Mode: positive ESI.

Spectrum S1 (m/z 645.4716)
67.0544; 15 = C5H7+ | 69.0700; 14 = C5H9+ | 81.0699; 22 = C6H9+ | 83.0855; 10 = C6H11+ | 93.0699; 9 = C7H9+ | 95.0855; 20 = C7H11+ | 107.0856; 7 = C8H11+ | 109.1012; 12 = C8H13+ |
137.0598; 9 = C8H9O2+ | 317.2086; 28 | 335.2197; 9 | 337.2736; 100 = C21H37O3+ | 338.2769; 11 | 505.3655; 15
Annotation?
Best ion formula, uncertain: C39H65O7+. Estimated probability 0.63. Retention 512 s.

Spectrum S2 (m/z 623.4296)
81.0699; 64 = C6H9+ | 95.0855; 58 = C7H11+ | 107.0855; 40 = C8H11+ | 109.0648; 47 = C7H9O+ | 109.1012; 75 = C8H13+ | 121.1012; 40 | 123.0440; 54 = C7H7O2+ | 137.0597; 100 = C8H9O2+ |
189.1637; 42 = C14H21+ | 191.1794; 54 = C14H23+ | 275.2004; 40 = C18H27O2+ | 313.2158; 54 = C21H29O2+ | 331.2260; 87 = C21H31O3+ | 623.4309; 85 = C39H59O6+ precursor
Identity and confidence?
Best ion formula, uncertain: C39H59O6+. Estimated probability 0.63. Retention 511 s.

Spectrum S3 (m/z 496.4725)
57.0702; 4 = C4H9+ | 62.0603; 16 = C2H8NO+ | 81.0699; 5 = C6H9+ | 85.0648; 7 = C5H9O+ | 95.0855; 4 = C7H11+ | 102.0914; 17 = C5H12NO+ | 123.1168; 5 = C9H15+ | 259.2421; 11 = C19H31+ |
339.3255; 39 = C22H43O2+ | 340.3290; 4 | 356.3523; 9 = C22H46NO2+ | 396.3834; 63 = C25H50NO2+ | 397.3870; 9 | 496.4719; 100 = C31H62NO3+ precursor
Identity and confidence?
C31H62NO3+; most likely C31H61NO3 as [M+H]+. No structure assigned. Estimated probability 0.90. Retention 526 s.
Candidates for C31H61NO3 [M+H]+, with the chance of each: 15% CCCCCCCCCCCCCCCCCCCC(=O)OCCN1C(C)(C)CC(O)CC1(C)C (in silico) | 85% not listed

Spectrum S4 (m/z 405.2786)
57.0702; 12 = C4H9+ | 69.0700; 46 = C5H9+ | 83.0855; 16 = C6H11+ | 95.0855; 9 = C7H11+ | 137.1325; 8 = C10H17+ | 223.1118; 10 = C16H15O+ | 225.1272; 8 = C16H17O+ | 237.1273; 16 = C17H17O+ |
263.1429; 15 = C19H19O+ | 277.1585; 18 = C20H21O+ | 279.1381; 10 = C19H19O2+ | 280.1456; 20 = C19H20O2+• | 281.1528; 13 = C19H21O2+ | 405.2785; 100 = C28H37O2+ precursor
Annotation?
Best ion formula, uncertain: C28H37O2+. Estimated probability 0.55. Retention 512 s.

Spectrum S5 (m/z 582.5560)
102.0914; 6 = C5H12NO+ | 123.1168; 6 = C9H15+ | 127.1117; 4 = C8H15O+ | 184.1696; 100 = C11H22NO+ | 185.1730; 5 | 311.2942; 8 = C20H39O2+ | 368.3519; 18 = C23H46NO2+ | 382.3674; 5 = C24H48NO2+ |
582.5559; 79 = C35H72N3O3+ precursor
Identity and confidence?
Best ion formula, uncertain: C35H72N3O3+. A better scan would help confirm this. Estimated probability 0.65. Retention 518 s.

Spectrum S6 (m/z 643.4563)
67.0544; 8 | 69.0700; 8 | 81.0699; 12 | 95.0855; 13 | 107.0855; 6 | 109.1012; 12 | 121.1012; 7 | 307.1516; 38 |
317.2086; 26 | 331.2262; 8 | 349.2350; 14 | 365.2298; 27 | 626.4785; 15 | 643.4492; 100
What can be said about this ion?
Fragments with one fitting formula: 109.1012 C8H13+, 107.0855 C8H11+, 95.0855 C7H11+, 81.0699 C6H9+, 69.0700 C5H9+, 67.0544 C5H7+. Retention 519 s.

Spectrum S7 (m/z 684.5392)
67.0544; 14 = C5H7+ | 69.0700; 10 = C5H9+ | 81.0699; 21 = C6H9+ | 83.0855; 11 = C6H11+ | 95.0855; 19 = C7H11+ | 97.1012; 13 = C7H13+ | 99.0804; 9 = C6H11O+ | 109.1012; 13 = C8H13+ |
125.0961; 11 = C8H13O+ | 189.1122; 15 = C9H17O4+ | 277.2161; 25 = C18H29O2+ | 337.2735; 100 = C21H37O3+ | 338.2769; 14 | 349.1982; 18
What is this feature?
Best ion formula, uncertain: C39H74NO8+. A better scan would help confirm this. Estimated probability 0.54. Retention 512 s.

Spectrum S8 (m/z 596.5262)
60.0447; 81 = C2H6NO+ | 81.0699; 20 = C6H9+ | 95.0856; 15 = C7H11+ | 102.0914; 18 = C5H12NO+ | 123.1168; 23 = C9H15+ | 282.2791; 28 = C18H36NO+ | 300.2896; 32 = C18H38NO2+ | 322.2740; 22 = C20H36NO2+ |
339.3255; 22 = C22H43O2+ | 340.2846; 74 = C20H38NO3+ | 396.3833; 48 = C25H50NO2+ | 560.5032; 13 = C36H66NO3+ (loss of 2 H2O) | 578.5146; 14 = C36H68NO4+ (loss of H2O) | 596.5281; 100 = C36H70NO5+ precursor
What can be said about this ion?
C36H70NO5+; most likely C36H69NO5 as [M+H]+. No structure assigned. A better scan would help confirm this. Estimated probability 0.75. Retention 526 s.

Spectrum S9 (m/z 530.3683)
69.0700; 25 = C5H9+ | 81.0699; 25 = C6H9+ | 163.0754; 38 = C10H11O2+ | 179.0704; 46 = C10H11O3+ | 181.0496; 68 = C9H9O4+ | 207.0653; 47 = C11H11O4+ | 209.0808; 36 = C11H13O4+ | 225.0760; 26 = C11H13O5+ |
235.0603; 29 = C12H11O5+ | 253.0707; 100 = C12H13O6+ | 263.1277; 62 = C15H19O4+ | 281.1381; 31 = C15H21O5+ | 309.1330; 45 | 439.2693; 25
Best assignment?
C28H52NO8+; most likely C28H48O8 as [M+NH4]+. No structure assigned. Estimated probability 0.84. Retention 523 s.

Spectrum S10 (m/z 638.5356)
62.0603; 23 = C2H8NO+ | 67.0545; 5 = C5H7+ | 69.0701; 6 = C5H9+ | 81.0699; 9 = C6H9+ | 86.0600; 6 = C4H8NO+ | 95.0855; 8 = C7H11+ | 109.1013; 7 = C8H13+ | 277.2163; 6 = C18H29O2+ |
308.2948; 100 = C20H38NO+ | 309.2999; 12 | 315.1927; 6 | 326.3054; 21 = C20H40NO2+ | 333.2036; 47 | 334.2069; 5
Annotation?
Best ion formula, uncertain: C38H72NO6+. A better scan would help confirm this. Estimated probability 0.69. Retention 521 s.

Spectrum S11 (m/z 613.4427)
67.0544; 5 = C5H7+ | 69.0700; 4 = C5H9+ | 81.0699; 6 = C6H9+ | 93.0699; 4 = C7H9+ | 95.0855; 6 = C7H11+ | 109.1012; 4 = C8H13+ | 200.1646; 33 = C11H22NO2+ | 201.1678; 5 |
306.2790; 7 = C20H36NO+ | 317.2086; 9 | 319.2238; 6 = C15H31N2O5+ | 333.2040; 7 | 335.2193; 26 | 613.4408; 100 = C33H61N2O8+ precursor
Identity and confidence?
Best ion formula, uncertain: C33H61N2O8+. A better scan would help confirm this. Estimated probability 0.78. Retention 521 s.

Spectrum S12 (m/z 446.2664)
57.0703; 3 = C4H9+ | 69.0700; 13 = C5H9+ | 81.0700; 3 = C6H9+ | 83.0856; 4 = C6H11+ | 95.0856; 3 = C7H11+ | 109.1013; 2 = C8H13+ | 143.0702; 2 = C7H11O3+ | 168.1020; 4 = C9H14NO2+ |
177.0910; 3 = C11H13O2+ | 252.1960; 6 = C15H26NO2+ | 285.1846; 2 = C19H25O2+ | 405.2758; 2 | 427.3232; 2 | 446.2653; 100 = C27H37NNaO3+ precursor
Which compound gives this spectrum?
C27H37NNaO3+; most likely C27H37NO3 as [M+Na]+. No structure assigned. This ion alone may not settle the call. Estimated probability 0.74. Retention 522 s.

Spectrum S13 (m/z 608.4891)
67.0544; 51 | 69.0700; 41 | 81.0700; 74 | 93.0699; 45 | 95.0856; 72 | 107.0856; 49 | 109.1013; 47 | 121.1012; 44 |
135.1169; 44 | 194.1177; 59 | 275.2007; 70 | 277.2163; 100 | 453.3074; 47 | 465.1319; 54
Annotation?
Candidate ion formulas, none certain: C36H66NO6+ 0.69. Under C36H66NO6+: fragment formulas: 277.2163 C18H29O2+, 275.2007 C18H27O2+, 194.1177 C11H16NO2+, 109.1013 C8H13+, 107.0856 C8H11+, 95.0856 C7H11+, 93.0699 C7H9+, 81.0700 C6H9+, 69.0700 C5H9+, 67.0544 C5H7+. Retention 523 s.

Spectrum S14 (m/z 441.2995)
57.0702; 22 = C4H9+ | 60.0447; 64 | 69.0700; 100 = C5H9+ | 81.0700; 29 = C6H9+ | 83.0856; 34 = C6H11+ | 95.0856; 28 = C7H11+ | 107.0856; 20 = C8H11+ | 186.1854; 29 |
201.1639; 26 = C15H21+ | 282.2791; 26 | 300.2897; 33 | 315.2317; 24 = C21H31O2+ | 423.2881; 28 | 441.2982; 65 = C28H41O4+ precursor
Annotation?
Best ion formula, uncertain: C28H41O4+. Estimated probability 0.67. Retention 513 s.

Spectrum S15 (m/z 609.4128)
309.2788; 6 = C20H37O2+ | 313.1773; 16 = C18H26NaO3+ | 315.1929; 4 = C18H28NaO3+ | 317.2087; 4 = C18H30NaO3+ | 331.1877; 100 = C18H28NaO4+ | 332.1912; 10 | 333.2034; 19 = C18H30NaO4+ | 465.1318; 3 |
609.4088; 6 = C36H58NaO6+ precursor
Which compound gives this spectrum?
Best ion formula, uncertain: C36H58NaO6+. Estimated probability 0.51. Retention 511 s.

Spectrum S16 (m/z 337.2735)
55.0546; 17 = C4H7+ | 57.0338; 14 = C3H5O+ | 67.0544; 37 = C5H7+ | 69.0700; 33 = C5H9+ | 81.0699; 51 = C6H9+ | 83.0855; 23 = C6H11+ | 93.0699; 15 = C7H9+ | 95.0855; 45 = C7H11+ |
97.1012; 16 = C7H13+ | 107.0856; 10 = C8H11+ | 109.1012; 22 = C8H13+ | 121.1012; 10 | 123.1168; 11 = C9H15+ | 337.2734; 100 = C21H37O3+ precursor
What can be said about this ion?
Tentatively the lipid MG 18:2 (C21H38O4, [M+H-H2O]+). Estimated probability 0.70. Retention 510 s.

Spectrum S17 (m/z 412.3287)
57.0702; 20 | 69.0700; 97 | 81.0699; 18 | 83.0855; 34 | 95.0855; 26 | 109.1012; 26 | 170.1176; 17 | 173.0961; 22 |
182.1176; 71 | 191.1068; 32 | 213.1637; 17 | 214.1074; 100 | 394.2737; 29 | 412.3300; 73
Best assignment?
Best ion formula, uncertain: C28H43O2+. What was isolated is the M+1 isotope of that ion. Estimated probability 0.57. Retention 520 s.

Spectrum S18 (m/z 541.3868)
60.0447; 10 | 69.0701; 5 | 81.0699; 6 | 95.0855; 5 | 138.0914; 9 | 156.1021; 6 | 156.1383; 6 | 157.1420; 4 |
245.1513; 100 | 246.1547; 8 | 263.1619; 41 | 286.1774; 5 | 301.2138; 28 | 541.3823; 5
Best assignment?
Fragments with one fitting formula: 156.1383 C9H18NO+, 156.1021 C8H14NO2+, 138.0914 C8H12NO+, 95.0855 C7H11+, 81.0699 C6H9+, 60.0447 C2H6NO+. Retention 525 s.

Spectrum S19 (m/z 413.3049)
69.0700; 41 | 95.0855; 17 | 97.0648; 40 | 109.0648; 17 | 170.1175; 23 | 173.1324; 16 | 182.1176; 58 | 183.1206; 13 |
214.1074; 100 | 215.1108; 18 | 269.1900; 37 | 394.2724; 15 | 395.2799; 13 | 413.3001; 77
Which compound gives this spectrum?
Fragments with one fitting formula: 173.1324 C13H17+, 170.1175 C9H16NO2+, 109.0648 C7H9O+, 97.0648 C6H9O+, 95.0855 C7H11+, 69.0700 C5H9+. Retention 518 s.

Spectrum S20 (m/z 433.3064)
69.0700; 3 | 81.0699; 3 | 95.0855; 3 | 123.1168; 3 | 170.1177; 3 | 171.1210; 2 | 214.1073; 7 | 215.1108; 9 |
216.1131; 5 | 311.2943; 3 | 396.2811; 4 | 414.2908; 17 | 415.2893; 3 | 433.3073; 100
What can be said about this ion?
The ion is C25H41N2O4+. This ion alone may not settle the call. Retention 517 s.

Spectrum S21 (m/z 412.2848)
57.0702; 18 = C4H9+ | 69.0700; 81 = C5H9+ | 81.0699; 18 = C6H9+ | 83.0855; 29 = C6H11+ | 95.0855; 26 = C7H11+ | 109.1012; 23 = C8H13+ | 170.1176; 17 = C9H16NO2+ | 173.0962; 20 = C12H13O+ |
182.1177; 71 = C10H16NO2+ | 191.1068; 30 = C12H15O2+ | 213.1637; 16 = C16H21+ | 214.1074; 100 | 394.2743; 27 = C26H36NO2+ (loss of H2O) | 412.2849; 55 = C26H38NO3+ precursor
Annotation?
C26H38NO3+; most likely C26H37NO3 as [M+H]+. No structure assigned. Estimated probability 0.79. Retention 520 s.

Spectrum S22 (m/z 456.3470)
69.0700; 32 = C5H9+ | 81.0699; 17 = C6H9+ | 95.0856; 14 = C7H11+ | 107.0855; 9 = C8H11+ | 109.1012; 12 = C8H13+ | 115.0754; 10 = C6H11O2+ | 121.1012; 9 | 253.1951; 17 = C19H25+ |
271.2058; 21 = C19H27O+ | 283.2417; 17 = C21H31+ | 397.3098; 25 = C27H41O2+ (loss of C2H5NO) | 415.3201; 100 = C27H43O3+ (loss of C2H3N) | 416.3239; 17 | 456.3495; 24 = C29H46NO3+ precursor
What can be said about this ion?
Best ion formula, uncertain: C29H46NO3+. Estimated probability 0.55. Retention 520 s.

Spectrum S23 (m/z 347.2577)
69.0700; 88 = C5H9+ | 83.0855; 33 = C6H11+ | 93.0699; 31 = C7H9+ | 95.0855; 31 = C7H11+ | 107.0855; 35 = C8H11+ | 109.1012; 56 = C8H13+ | 121.1011; 28 | 145.1012; 24 = C11H13+ |
147.1168; 32 | 149.1324; 89 = C11H17+ | 189.1637; 34 = C14H21+ | 191.1067; 34 = C12H15O2+ | 315.2315; 100 = C21H31O2+ (loss of CH4O) | 329.2108; 46
What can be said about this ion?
C22H35O3+; most likely C22H34O3 as [M+H]+. No structure assigned. Estimated probability 0.82. Retention 510 s.
Candidates for C22H34O3 [M+H]+, with the chance of each: 43% Volemolide, COC12CCC3(C)C(CCC3C(C)C=CC(C)C(C)C)C1=CC(=O)O2 | 6% COC(=O)C1=CC(=O)CCC2(C)C1CCC2C(C)C=CC(C)C(C)C | 4% Demethylincisterol A5, CC(=CC(C)C1CCC2C3=CC(=O)OC3(O)CCC21C)C(C)C(C)C | 47% not listed

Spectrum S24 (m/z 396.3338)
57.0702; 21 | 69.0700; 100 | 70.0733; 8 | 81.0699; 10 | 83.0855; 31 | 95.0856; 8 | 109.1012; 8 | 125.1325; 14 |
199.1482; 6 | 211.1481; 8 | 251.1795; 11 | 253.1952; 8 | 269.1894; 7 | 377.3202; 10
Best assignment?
Best ion formula, uncertain: C28H43O+. Class: Steroids and steroid derivatives. What was isolated is the M+1 isotope of that ion. Estimated probability 0.88. Retention 526 s.

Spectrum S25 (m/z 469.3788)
69.0700; 12 = C5H9+ | 81.0699; 15 = C6H9+ | 83.0855; 7 = C6H11+ | 95.0855; 6 = C7H11+ | 97.0648; 11 = C6H9O+ | 220.1696; 43 = C14H22NO+ | 234.1852; 7 = C15H24NO+ | 368.3517; 6 |
406.3106; 19 = C28H40NO+ (loss of C2H9NO) | 424.3208; 100 = C28H42NO2+ (loss of C2H7N) | 425.3242; 21 | 427.3173; 10 | 428.3232; 28 | 429.2952; 10
Which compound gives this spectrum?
C30H49N2O2+; most likely C30H48N2O2 as [M+H]+. No structure assigned. Estimated probability 0.73. Retention 509 s.

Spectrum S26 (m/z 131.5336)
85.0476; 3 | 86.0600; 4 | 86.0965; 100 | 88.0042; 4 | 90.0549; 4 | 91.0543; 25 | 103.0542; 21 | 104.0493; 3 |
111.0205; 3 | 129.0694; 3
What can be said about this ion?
Unassigned. Retention 514 s.

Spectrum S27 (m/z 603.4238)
67.0544; 22 = C5H7+ | 69.0700; 23 = C5H9+ | 81.0700; 33 = C6H9+ | 83.0855; 18 = C6H11+ | 95.0855; 22 = C7H11+ | 109.0649; 19 = C7H9O+ | 137.0598; 48 = C8H9O2+ | 165.1274; 20 = C11H17O+ |
277.2162; 18 = C18H29O2+ | 293.2112; 100 = C18H29O3+ | 308.2947; 59 | 338.2691; 24 | 406.3103; 64 | 415.3207; 20 = C27H43O3+
Identity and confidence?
Best ion formula, uncertain: C36H59O7+. Estimated probability 0.77. Retention 519 s.

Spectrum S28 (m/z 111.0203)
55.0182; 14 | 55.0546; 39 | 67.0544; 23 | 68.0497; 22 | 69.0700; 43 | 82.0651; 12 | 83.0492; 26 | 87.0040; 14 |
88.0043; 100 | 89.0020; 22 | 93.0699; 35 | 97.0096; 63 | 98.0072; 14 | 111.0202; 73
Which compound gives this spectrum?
Fragments with one fitting formula: 55.0182 C3H3O+. Retention 516 s.

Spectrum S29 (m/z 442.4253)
57.0702; 8 = C4H9+ | 60.0447; 100 = C2H6NO+ | 69.0700; 23 = C5H9+ | 81.0699; 10 = C6H9+ | 83.0855; 11 = C6H11+ | 95.0855; 10 = C7H11+ | 97.0648; 10 = C6H9O+ | 109.0648; 8 = C7H9O+ |
109.1012; 7 = C8H13+ | 186.1853; 45 = C11H24NO+ | 270.2793; 6 = C17H36NO+ | 282.2791; 37 = C18H36NO+ | 300.2896; 54 = C18H38NO2+ | 442.4254; 45 = C27H56NO3+ precursor
Identity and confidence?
Tentatively the lipid Cer 27:0;O2 (C27H55NO3, [M+H]+). Estimated probability 0.51. Retention 515 s.

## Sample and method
Organism: Alternaria
Mass spectrometer: Q Exactive
Preparation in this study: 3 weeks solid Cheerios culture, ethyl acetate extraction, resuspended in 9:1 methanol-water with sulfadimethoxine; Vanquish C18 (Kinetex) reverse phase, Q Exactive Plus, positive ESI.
Run details: method: C18 reverse phase, positive ESI, Q Exactive; time: 3 weeks; extract: ethyl acetate; material: fungal culture extract
Project: Chemical and Genetic Fungal Diversity
